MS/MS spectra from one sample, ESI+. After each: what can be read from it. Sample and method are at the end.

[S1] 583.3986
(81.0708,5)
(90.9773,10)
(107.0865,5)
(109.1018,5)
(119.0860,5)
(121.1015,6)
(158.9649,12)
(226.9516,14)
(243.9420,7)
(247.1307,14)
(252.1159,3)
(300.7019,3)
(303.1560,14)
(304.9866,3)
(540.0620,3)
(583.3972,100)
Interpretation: Small ions: 121.1015 C9H13+, 119.0860 C9H11+, 109.1018 C8H13+. Retention time: 625 s.

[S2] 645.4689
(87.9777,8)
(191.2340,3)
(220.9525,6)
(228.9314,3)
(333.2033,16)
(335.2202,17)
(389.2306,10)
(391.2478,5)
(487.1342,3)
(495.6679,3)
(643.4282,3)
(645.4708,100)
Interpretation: Ranked ion formulas (unconfirmed): C37H66NaO7+ 0.08. Retention time: 662 s.

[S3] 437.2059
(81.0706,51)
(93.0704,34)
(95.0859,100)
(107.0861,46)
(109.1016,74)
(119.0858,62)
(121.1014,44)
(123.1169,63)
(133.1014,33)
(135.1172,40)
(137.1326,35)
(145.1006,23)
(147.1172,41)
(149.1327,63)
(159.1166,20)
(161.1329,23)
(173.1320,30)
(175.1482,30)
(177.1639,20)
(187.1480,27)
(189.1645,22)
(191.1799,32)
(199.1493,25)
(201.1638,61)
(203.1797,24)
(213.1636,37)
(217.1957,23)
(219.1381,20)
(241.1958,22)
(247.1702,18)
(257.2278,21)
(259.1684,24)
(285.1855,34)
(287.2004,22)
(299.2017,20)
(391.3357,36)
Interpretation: Small ions: 149.1327 C11H17+, 147.1172 C11H15+, 123.1169 C9H15+, 121.1014 C9H13+, 119.0858 C9H11+, 109.1016 C8H13+, 107.0861 C8H11+, 95.0859 C7H11+. Retention time: 387 s.

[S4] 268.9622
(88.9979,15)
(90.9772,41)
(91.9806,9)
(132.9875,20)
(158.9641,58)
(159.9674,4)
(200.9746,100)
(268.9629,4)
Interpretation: Reads as inorganic or metal-containing ion. (p = 0.80). Retention time: 806 s.

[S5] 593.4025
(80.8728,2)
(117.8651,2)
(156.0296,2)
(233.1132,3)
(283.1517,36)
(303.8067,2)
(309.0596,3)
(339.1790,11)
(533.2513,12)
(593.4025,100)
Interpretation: C32H58NaO8+; most likely C32H58O8 as [M+Na]+. No structure assigned. (p = 0.78). Retention time: 568 s.

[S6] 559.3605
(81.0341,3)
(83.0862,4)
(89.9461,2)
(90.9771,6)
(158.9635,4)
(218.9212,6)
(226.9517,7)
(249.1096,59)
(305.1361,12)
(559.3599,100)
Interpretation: Small ions: 83.0862 C6H11+, 81.0341 C5H5O+. Ranked ion formulas (unconfirmed): C31H52NaO7+ 0.41. Retention time: 580 s.

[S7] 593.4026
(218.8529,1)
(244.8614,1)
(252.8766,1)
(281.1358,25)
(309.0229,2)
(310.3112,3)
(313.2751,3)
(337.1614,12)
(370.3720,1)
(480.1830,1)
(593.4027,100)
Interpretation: Tentative composition C32H58NaO8+. This scan alone may not settle the call. (p = 0.80). Retention time: 606 s.

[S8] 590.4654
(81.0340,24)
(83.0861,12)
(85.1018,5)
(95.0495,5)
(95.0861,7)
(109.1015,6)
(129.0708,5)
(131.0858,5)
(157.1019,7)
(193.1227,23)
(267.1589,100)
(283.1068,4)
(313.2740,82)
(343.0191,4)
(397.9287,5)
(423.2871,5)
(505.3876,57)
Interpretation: Tentative composition C32H64NO8+. (p = 0.51). Retention time: 602 s.

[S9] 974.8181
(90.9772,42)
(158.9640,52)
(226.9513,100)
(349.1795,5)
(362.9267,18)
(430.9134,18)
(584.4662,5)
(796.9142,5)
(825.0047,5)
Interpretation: Probably not a sample metabolite as such: salt cluster ion, C14H10O24F6Na13+. (p = 0.88). Retention time: 633 s.

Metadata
Species: Stachytarpheta cayennensis
MS platform: Q Exactive
Preparation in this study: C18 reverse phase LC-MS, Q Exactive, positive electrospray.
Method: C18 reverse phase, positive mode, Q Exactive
Material: plant
Extract: methanol-water (4:1)
Latitude and longitude as deposited: 21.64 N, 158.06 W
Dataset: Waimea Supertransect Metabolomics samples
